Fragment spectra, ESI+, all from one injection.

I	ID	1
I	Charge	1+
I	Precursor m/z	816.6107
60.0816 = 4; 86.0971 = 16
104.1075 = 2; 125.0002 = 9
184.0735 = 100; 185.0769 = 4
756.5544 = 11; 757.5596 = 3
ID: Best ion formula, uncertain: C45H87NO9P+. RT 250 s.
Annotated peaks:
- m/z 86.0971 C5H12N+
- m/z 125.0002 C2H6O4P+
- m/z 756.5544 C42H79NO8P+

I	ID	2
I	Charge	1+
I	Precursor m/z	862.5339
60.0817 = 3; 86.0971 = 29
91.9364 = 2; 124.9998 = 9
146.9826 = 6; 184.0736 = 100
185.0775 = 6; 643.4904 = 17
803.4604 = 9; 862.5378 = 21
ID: Probably PC 38:5;O, C46H82NO9P, as [M+K]+. This ion alone may not settle the call. Estimated probability 0.83. RT 286 s.
Annotated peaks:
- m/z 86.0971 C5H12N+
- m/z 803.4604 C43H73KO9P+
- m/z 862.5378 precursor

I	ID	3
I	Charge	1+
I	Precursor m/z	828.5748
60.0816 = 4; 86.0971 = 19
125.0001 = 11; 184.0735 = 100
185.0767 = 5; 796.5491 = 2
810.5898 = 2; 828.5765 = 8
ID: Best ion formula, uncertain: C45H83NO10P+. RT 296 s.
Annotated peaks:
- m/z 60.0816 C3H10N+
- m/z 86.0971 C5H12N+
- m/z 125.0001 C2H6O4P+
- m/z 828.5765 precursor

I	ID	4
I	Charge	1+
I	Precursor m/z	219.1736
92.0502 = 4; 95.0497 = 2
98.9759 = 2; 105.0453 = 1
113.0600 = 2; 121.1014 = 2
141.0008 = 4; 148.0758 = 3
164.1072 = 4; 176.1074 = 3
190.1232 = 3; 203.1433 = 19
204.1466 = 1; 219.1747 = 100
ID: Best ion formula, uncertain: C15H23O+. Estimated probability 0.86. RT 287 s.
Annotated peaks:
- m/z 95.0497 C6H7O+
- m/z 121.1014 C9H13+
- m/z 203.1433 C14H19O+
- m/z 219.1747 precursor

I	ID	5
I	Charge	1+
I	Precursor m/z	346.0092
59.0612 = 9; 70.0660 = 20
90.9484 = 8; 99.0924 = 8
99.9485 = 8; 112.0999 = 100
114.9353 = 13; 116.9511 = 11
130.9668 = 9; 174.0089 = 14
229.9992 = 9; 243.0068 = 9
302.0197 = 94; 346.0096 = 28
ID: Probably not a sample metabolite as such: iron adduct ion, FeC10H14N2O8+. Estimated probability 0.72. RT 256 s.

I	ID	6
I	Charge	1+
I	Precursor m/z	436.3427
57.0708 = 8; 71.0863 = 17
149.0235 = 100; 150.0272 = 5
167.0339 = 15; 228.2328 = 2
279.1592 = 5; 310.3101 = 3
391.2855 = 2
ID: Likely formula C26H42O4 ([M+NH4]+, ion C26H46NO4+). Likely class: Benzene and substituted derivatives. Estimated probability 0.93. RT 248 s.
Annotated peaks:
- m/z 57.0708 C4H9+
- m/z 71.0863 C5H11+
- m/z 149.0235 C8H5O3+
- m/z 167.0339 C8H7O4+
- m/z 279.1592 C16H23O4+
Chance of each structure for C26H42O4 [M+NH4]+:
- Dinonyl phthalate, CCCCCCCCCOC(=O)c1ccccc1C(=O)OCCCCCCCCC, p=11%
- Octyl decyl phthalate, CCCCCCCCCCOC(=O)c1ccccc1C(=O)OCCCCCCCC, p=5%
- 1-O-heptyl 2-O-undecyl benzene-1,2-dicarboxylate, CCCCCCCCCCCOC(=O)c1ccccc1C(=O)OCCCCCCC, p=4%
- bis(2-ethylheptyl) benzene-1,2-dicarboxylate, CCCCCC(CC)COC(=O)c1ccccc1C(=O)OCC(CC)CCCCC, p=3%
- other, p=77%

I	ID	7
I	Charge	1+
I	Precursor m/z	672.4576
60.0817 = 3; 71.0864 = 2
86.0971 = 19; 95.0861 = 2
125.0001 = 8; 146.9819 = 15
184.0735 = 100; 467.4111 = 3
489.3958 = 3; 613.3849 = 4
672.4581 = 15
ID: Best ion formula, uncertain: C34H68NNaO8P+. This scan alone may not settle the call. Estimated probability 0.83. RT 270 s.
Annotated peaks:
- m/z 86.0971 C5H12N+
- m/z 146.9819 C2H5NaO4P+
- m/z 613.3849 C31H59NaO8P+
- m/z 672.4581 precursor

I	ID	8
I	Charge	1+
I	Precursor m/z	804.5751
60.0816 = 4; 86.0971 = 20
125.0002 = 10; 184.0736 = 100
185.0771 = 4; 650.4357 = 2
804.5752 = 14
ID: Best ion formula, uncertain: C43H83NO10P+. Estimated probability 0.63. RT 271 s.
Annotated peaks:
- m/z 86.0971 C5H12N+
- m/z 125.0002 C2H6O4P+
- m/z 804.5752 precursor

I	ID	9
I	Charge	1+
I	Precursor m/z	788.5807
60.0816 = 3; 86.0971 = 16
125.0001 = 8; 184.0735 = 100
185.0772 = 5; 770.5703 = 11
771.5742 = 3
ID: Best ion formula, uncertain: C43H83NO9P+. RT 279 s.
Annotated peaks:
- m/z 86.0971 C5H12N+
- m/z 125.0001 C2H6O4P+
- m/z 770.5703 C43H81NO8P+

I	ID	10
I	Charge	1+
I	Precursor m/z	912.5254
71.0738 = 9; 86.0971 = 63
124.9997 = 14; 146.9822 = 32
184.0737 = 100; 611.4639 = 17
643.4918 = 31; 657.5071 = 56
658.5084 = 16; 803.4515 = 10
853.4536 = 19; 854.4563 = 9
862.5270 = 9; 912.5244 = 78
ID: Losses from the precursor: C3H9N to 853.4536. Low-mass fragments fit 86.0971 C5H12N+. RT 315 s.

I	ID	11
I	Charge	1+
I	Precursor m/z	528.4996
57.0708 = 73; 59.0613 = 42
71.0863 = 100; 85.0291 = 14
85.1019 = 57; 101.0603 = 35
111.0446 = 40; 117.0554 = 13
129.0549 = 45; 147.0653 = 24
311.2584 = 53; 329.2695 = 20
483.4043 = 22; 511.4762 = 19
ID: Likely formula C32H62O4 ([M+NH4]+, ion C32H66NO4+). Estimated probability 0.87. RT 247 s.
Annotated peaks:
- m/z 57.0708 C4H9+
- m/z 71.0863 C5H11+
- m/z 85.0291 C4H5O2+
- m/z 85.1019 C6H13+
- m/z 101.0603 C5H9O2+
- m/z 111.0446 C6H7O2+
- m/z 117.0554 C5H9O3+
- m/z 129.0549 C6H9O3+
- m/z 147.0653 C6H11O4+
- m/z 329.2695 C19H37O4+
- m/z 511.4762 C32H63O4+
Chance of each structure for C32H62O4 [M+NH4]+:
- bis(11-methyldodecyl) hexanedioate, CC(C)CCCCCCCCCCOC(=O)CCCCC(=O)OCCCCCCCCCCC(C)C, p=16%
- ditridecyl hexanedioate, CCCCCCCCCCCCCOC(=O)CCCCC(=O)OCCCCCCCCCCCCC, p=12%
- other, p=72%

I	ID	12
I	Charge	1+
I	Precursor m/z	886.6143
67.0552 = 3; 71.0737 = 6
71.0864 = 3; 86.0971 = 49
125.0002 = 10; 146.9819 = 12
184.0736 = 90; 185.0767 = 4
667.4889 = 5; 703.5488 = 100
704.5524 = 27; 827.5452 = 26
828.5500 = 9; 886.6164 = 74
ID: Losses from the precursor: C3H9N to 827.5452. Low-mass fragments fit 86.0971 C5H12N+. RT 267 s.

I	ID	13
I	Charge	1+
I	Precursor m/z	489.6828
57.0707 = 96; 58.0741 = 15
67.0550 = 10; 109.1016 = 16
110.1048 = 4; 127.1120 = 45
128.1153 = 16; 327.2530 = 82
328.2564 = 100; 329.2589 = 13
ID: Low-mass fragments fit 109.1016 C8H13+, 67.0550 C5H7+, 57.0707 C4H9+. RT 285 s.

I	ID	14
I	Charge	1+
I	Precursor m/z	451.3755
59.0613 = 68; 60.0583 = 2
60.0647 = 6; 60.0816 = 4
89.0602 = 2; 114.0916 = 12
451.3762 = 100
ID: Low-mass fragments fit 60.0816 C3H10N+, 59.0613 C2H7N2+. RT 263 s.

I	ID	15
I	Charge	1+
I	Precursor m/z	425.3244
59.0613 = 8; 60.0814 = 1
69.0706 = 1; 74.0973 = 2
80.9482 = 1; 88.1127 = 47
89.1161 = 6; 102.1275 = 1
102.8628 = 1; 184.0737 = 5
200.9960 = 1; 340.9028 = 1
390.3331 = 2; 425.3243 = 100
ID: Low-mass fragments fit 88.1127 C5H14N+, 59.0613 C2H7N2+. RT 247 s.

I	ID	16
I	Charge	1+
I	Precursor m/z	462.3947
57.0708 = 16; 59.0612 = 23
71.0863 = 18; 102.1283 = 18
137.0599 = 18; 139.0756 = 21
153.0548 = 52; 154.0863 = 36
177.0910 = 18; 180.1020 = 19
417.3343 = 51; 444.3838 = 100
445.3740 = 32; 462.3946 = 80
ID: Best ion formula, uncertain: C29H52NO3+. Estimated probability 0.78. RT 293 s.
Annotated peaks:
- m/z 57.0708 C4H9+
- m/z 71.0863 C5H11+
- m/z 102.1283 C6H16N+
- m/z 137.0599 C8H9O2+
- m/z 139.0756 C8H11O2+
- m/z 153.0548 C8H9O3+
- m/z 154.0863 C8H12NO2+
- m/z 177.0910 C11H13O2+
- m/z 180.1020 C10H14NO2+
- m/z 444.3838 C29H50NO2+
- m/z 462.3946 precursor

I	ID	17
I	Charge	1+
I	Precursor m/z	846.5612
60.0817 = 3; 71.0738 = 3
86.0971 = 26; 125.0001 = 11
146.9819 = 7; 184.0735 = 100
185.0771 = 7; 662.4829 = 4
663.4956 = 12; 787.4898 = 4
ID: Tentatively the lipid PC 40:7;O2 (C48H82NO10P, [M+H-H2O]+). Estimated probability 0.66. RT 270 s.
Annotated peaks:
- m/z 86.0971 C5H12N+
- m/z 125.0001 C2H6O4P+
- m/z 787.4898 C45H72O9P+

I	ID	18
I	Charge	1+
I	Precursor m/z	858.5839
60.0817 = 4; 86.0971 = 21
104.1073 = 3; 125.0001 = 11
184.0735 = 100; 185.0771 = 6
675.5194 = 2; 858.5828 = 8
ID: Best ion formula, uncertain: C46H85NO11P+. Estimated probability 0.80. RT 249 s.
Annotated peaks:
- m/z 60.0817 C3H10N+
- m/z 86.0971 C5H12N+
- m/z 125.0001 C2H6O4P+
- m/z 858.5828 precursor

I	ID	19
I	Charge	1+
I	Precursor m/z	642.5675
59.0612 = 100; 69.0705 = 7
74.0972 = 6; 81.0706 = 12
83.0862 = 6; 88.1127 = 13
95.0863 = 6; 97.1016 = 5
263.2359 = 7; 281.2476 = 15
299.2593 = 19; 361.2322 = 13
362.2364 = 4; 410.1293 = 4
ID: Low-mass fragments fit 95.0863 C7H11+, 88.1127 C5H14N+, 83.0862 C6H11+, 81.0706 C6H9+, 74.0972 C4H12N+, 69.0705 C5H9+, 59.0612 C2H7N2+. RT 272 s.

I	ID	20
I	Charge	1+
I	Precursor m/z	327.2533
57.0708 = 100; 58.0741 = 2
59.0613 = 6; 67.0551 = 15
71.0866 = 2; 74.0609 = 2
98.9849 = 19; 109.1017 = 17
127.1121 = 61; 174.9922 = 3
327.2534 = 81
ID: Best ion formula, uncertain: C19H35O4+. RT 301 s.
Annotated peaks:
- m/z 57.0708 C4H9+
- m/z 67.0551 C5H7+
- m/z 109.1017 C8H13+
- m/z 127.1121 C8H15O+
- m/z 327.2534 precursor

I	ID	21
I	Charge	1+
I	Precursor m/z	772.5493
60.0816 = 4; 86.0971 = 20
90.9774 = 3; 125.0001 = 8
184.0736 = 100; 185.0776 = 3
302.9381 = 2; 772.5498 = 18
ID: Probably PC 34:3;O, C42H78NO9P, as [M+H]+. Estimated probability 0.87. RT 285 s.
Annotated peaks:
- m/z 86.0971 C5H12N+
- m/z 125.0001 C2H6O4P+
- m/z 772.5498 precursor

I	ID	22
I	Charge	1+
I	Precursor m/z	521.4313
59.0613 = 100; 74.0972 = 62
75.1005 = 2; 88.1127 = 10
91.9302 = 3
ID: Candidate ion formulas, none certain: C31H57N2O4+, score 0.75. Top candidate: [M+H]+ of C31H56N2O4. Under C31H57N2O4+: fragment formulas: 88.1127 C5H14N+, 74.0972 C4H12N+, 59.0613 C2H7N2+. RT 297 s.

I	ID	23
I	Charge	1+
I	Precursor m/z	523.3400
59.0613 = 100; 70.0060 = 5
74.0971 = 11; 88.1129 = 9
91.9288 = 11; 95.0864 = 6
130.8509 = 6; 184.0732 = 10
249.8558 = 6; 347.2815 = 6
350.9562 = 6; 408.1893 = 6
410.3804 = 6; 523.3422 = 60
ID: The ion is C28H52KO6+. This ion alone may not settle the call. Much of the strong signal is not assigned to this ion. RT 319 s.

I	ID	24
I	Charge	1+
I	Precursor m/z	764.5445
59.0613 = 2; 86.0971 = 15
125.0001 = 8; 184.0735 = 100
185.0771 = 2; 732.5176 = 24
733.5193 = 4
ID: Best ion formula, uncertain: C40H79NO10P+. Likely class: Glycerophospholipids. Estimated probability 0.59. RT 252 s.
Annotated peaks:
- m/z 86.0971 C5H12N+
- m/z 125.0001 C2H6O4P+
- m/z 732.5176 C39H75NO9P+

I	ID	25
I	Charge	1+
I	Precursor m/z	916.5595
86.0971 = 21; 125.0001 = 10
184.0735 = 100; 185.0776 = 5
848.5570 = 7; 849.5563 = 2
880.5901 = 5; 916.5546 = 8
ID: Best ion formula, uncertain: C49H84NNaO11P+. This ion alone may not settle the call. Estimated probability 0.50. RT 271 s.
Annotated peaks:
- m/z 86.0971 C5H12N+

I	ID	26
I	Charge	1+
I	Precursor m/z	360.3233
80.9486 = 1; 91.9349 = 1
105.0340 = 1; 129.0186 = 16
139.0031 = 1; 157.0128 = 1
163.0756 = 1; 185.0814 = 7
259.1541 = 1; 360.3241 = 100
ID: The ion is C22H43NNaO+. This ion alone may not settle the call. RT 261 s.

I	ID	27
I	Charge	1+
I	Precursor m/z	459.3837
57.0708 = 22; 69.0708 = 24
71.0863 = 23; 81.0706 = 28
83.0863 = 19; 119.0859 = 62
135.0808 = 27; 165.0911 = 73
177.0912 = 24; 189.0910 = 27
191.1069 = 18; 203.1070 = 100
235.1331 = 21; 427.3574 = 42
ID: The ion is C30H51O3+. This scan alone may not settle the call. Estimated probability 0.92. RT 294 s.
Annotated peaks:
- m/z 57.0708 C4H9+
- m/z 69.0708 C5H9+
- m/z 71.0863 C5H11+
- m/z 81.0706 C6H9+
- m/z 83.0863 C6H11+
- m/z 119.0859 C9H11+
- m/z 135.0808 C9H11O+
- m/z 165.0911 C10H13O2+
- m/z 177.0912 C11H13O2+
- m/z 189.0910 C12H13O2+
- m/z 191.1069 C12H15O2+
- m/z 203.1070 C13H15O2+
- m/z 235.1331 C14H19O3+
- m/z 427.3574 C29H47O2+

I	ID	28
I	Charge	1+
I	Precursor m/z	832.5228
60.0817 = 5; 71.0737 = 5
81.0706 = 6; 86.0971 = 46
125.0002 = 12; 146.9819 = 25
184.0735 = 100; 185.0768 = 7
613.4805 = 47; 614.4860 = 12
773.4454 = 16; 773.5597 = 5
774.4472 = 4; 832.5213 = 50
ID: Low-mass fragments fit 86.0971 C5H12N+, 81.0706 C6H9+, 60.0817 C3H10N+. RT 268 s.

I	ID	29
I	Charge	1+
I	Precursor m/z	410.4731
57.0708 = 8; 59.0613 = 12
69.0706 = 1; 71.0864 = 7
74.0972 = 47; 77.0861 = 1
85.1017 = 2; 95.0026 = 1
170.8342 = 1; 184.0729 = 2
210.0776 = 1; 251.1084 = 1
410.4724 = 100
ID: Candidate ion formulas, none certain: C28H60N+, score 0.67. Under C28H60N+: fragment formulas: 85.1017 C6H13+, 74.0972 C4H12N+, 71.0864 C5H11+, 57.0708 C4H9+. RT 287 s.

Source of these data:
Species: Homo sapiens
Material: plasma
Extract: chloroform/methanol (2:1)
Project: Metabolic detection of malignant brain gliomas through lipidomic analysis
Keywords: Malignant brain gliomas, Lipidomics
Repository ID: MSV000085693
